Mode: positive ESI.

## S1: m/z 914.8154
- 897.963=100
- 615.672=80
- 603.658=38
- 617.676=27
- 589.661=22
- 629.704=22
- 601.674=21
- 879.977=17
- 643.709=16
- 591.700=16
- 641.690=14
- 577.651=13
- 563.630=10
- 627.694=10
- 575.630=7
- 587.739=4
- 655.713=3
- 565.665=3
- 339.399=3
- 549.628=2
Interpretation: Tentative composition C58H108NO6+. Observed at 1688 s.

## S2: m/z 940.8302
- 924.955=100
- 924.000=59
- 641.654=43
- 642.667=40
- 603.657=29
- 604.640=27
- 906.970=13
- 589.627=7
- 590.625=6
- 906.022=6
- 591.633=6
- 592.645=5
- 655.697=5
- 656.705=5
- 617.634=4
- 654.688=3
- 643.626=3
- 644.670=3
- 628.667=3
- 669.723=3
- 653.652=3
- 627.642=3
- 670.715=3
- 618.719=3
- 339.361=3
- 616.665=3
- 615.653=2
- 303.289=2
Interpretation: Tentative composition C60H110NO6+. This scan alone may not settle the call. Much of the strong signal is not assigned to this ion. Observed at 1690 s.

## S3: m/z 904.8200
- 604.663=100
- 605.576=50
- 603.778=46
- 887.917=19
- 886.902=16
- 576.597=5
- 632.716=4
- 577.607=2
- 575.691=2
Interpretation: Tentative composition C57H108NO6+. What was isolated is the M+2 isotope of that ion. Observed at 1691 s.

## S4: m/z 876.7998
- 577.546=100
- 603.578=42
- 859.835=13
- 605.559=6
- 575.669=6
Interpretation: Composition C55H106NO6+; not identified further. This scan alone may not settle the call. Observed at 1697 s.

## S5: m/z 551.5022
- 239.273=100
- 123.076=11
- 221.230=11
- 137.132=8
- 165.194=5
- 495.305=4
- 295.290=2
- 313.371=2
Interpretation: Tentative composition C35H67O4+. Estimated probability 0.86. Observed at 1698 s.
Annotated peaks: 137.132 C10H17+; 239.273 C17H35+

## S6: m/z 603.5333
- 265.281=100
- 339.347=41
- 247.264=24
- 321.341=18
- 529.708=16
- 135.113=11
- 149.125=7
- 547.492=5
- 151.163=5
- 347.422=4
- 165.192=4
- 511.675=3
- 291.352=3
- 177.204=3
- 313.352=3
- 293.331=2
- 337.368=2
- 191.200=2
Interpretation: Tentative composition C39H71O4+. Observed at 1700 s.

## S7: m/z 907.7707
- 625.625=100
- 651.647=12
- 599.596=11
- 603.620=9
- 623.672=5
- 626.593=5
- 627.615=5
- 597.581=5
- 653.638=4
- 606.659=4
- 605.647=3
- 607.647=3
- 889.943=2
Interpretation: Ion C57H104NaO6+, likely [M+Na]+ of C57H104O6; structure open. This scan alone may not settle the call. Estimated probability 0.91. Observed at 1700 s.
Annotated peaks: 597.581 C38H77O4+; 623.672 C42H87O2+; 625.625 C42H82NaO+; 651.647 C46H83O+

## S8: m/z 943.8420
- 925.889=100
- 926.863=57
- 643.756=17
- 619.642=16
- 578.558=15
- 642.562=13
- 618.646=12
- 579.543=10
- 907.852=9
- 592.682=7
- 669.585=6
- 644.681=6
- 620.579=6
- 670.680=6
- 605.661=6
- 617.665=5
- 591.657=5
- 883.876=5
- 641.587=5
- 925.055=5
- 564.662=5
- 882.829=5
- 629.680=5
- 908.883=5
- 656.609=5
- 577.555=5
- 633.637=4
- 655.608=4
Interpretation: Tentative composition C59H111N2O6+. This ion alone may not settle the call. Much of the strong signal is not assigned to this ion. Observed at 1701 s.

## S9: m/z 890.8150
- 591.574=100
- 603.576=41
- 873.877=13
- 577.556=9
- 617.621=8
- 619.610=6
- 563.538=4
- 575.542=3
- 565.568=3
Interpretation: Ion C56H108NO6+, likely [M+NH4]+ of C56H104O6; structure open. This scan alone may not settle the call. Estimated probability 0.74. Observed at 1706 s.
Annotated peaks: 577.556 C38H73O3+; 591.574 C39H75O3+

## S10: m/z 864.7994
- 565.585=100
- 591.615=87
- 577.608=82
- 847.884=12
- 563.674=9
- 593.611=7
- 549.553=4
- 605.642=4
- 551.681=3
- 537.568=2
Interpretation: Composition C54H106NO6+; not identified further. This scan alone may not settle the call. Observed at 1706 s.

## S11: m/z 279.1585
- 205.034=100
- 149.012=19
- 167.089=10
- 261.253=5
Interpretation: Composition C16H23O4+; not identified further. This scan alone may not settle the call. Much of the strong signal is not assigned to this ion. Observed at 1706 s.

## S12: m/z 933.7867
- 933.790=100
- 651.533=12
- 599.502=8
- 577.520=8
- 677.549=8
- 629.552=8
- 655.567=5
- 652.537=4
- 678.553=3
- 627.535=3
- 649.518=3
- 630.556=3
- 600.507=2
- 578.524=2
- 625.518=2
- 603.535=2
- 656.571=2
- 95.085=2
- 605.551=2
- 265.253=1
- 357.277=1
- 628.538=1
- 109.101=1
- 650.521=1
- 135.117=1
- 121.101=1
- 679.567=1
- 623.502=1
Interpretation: Ion C59H106NaO6+, likely [M+Na]+ of C59H106O6; structure open. Estimated probability 0.87. Observed at 1709 s.
Annotated peaks: 95.085 C7H11+; 109.101 C8H13+; 121.101 C9H13+; 135.117 C10H15+; 265.253 C18H33O+; 357.277 C22H38NaO2+; 577.520 C37H69O4+; 605.551 C39H73O4+; 629.552 C41H73O4+; 649.518 C41H70NaO4+; 655.567 C43H75O4+; 677.549 C43H74NaO4+; 933.790 precursor

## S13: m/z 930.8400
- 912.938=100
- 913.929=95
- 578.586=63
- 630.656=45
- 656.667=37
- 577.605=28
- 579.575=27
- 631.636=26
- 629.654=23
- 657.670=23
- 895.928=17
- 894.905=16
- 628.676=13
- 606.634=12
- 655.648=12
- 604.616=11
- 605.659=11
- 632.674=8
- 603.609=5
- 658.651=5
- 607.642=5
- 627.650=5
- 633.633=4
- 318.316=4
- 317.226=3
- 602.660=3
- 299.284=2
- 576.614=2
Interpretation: Tentative composition C59H110NO6+. What was isolated is the M+2 isotope of that ion. Observed at 1710 s.

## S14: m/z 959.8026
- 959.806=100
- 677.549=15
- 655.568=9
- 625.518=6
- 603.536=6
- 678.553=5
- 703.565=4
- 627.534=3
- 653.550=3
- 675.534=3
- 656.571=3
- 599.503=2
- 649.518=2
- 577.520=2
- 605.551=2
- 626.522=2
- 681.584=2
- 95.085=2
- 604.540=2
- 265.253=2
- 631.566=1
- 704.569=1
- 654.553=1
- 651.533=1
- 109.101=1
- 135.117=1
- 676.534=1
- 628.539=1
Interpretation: Tentative composition C61H108NaO6+. Observed at 1713 s.
Annotated peaks: 95.085 C7H11+; 109.101 C8H13+; 135.117 C10H15+; 265.253 C18H33O+; 577.520 C37H69O4+; 603.536 C39H71O4+; 655.568 C43H75O4+; 675.534 C43H72NaO4+; 681.584 C45H77O4+; 703.565 C45H76NaO4+; 959.806 precursor

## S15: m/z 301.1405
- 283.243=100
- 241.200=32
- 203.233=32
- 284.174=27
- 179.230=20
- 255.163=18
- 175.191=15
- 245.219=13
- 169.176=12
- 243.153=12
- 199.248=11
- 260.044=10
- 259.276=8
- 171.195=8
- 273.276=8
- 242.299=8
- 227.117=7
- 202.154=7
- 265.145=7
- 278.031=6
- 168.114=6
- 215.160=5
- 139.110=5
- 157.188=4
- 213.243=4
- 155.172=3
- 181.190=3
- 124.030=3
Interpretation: Tentative composition C16H22NaO4+. Much of the strong signal is not assigned to this ion. Observed at 1719 s.

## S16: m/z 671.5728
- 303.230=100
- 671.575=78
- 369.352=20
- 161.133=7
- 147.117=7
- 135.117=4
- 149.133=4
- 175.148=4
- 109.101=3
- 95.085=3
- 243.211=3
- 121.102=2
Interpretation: A weak lead: CE 18:2, C45H76O2, [M+Na]+. Estimated probability 0.58. Observed at 1721 s.
Annotated peaks: 135.117 C10H15+; 147.117 C11H15+; 149.133 C11H17+; 161.133 C12H17+; 303.230 C18H32NaO2+; 369.352 C27H45+; 671.575 precursor

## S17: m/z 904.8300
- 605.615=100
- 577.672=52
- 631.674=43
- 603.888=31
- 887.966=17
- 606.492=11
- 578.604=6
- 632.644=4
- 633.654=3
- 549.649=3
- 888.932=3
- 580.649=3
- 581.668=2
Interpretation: Tentative composition C57H110NO6+. Observed at 1724 s.

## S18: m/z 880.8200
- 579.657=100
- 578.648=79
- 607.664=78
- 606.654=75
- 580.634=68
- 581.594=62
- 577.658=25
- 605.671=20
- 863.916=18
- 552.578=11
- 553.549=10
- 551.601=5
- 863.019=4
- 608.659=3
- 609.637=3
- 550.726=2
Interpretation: Tentative composition C55H108NO6+. What was isolated is the M+2 isotope of that ion. Observed at 1731 s.

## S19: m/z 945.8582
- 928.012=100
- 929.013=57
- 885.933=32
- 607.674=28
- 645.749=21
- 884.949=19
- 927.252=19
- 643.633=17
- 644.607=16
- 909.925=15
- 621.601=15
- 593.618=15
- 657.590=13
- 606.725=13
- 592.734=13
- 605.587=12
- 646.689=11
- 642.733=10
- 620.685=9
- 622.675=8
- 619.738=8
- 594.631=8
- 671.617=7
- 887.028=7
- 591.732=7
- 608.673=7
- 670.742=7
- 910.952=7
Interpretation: Composition C59H113N2O6+; not identified further. This ion alone may not settle the call. Observed at 1731 s.

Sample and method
Sample origin: Homo sapiens
MS platform: LTQ Orbitrap Velos
Time: 8 h
Extract: chloroform/methanol lipid phase (MPLEx)
Material: hepatocarcinoma cell line cells
Method: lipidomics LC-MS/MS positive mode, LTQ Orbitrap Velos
Treatment: Ebola virus infection
Study: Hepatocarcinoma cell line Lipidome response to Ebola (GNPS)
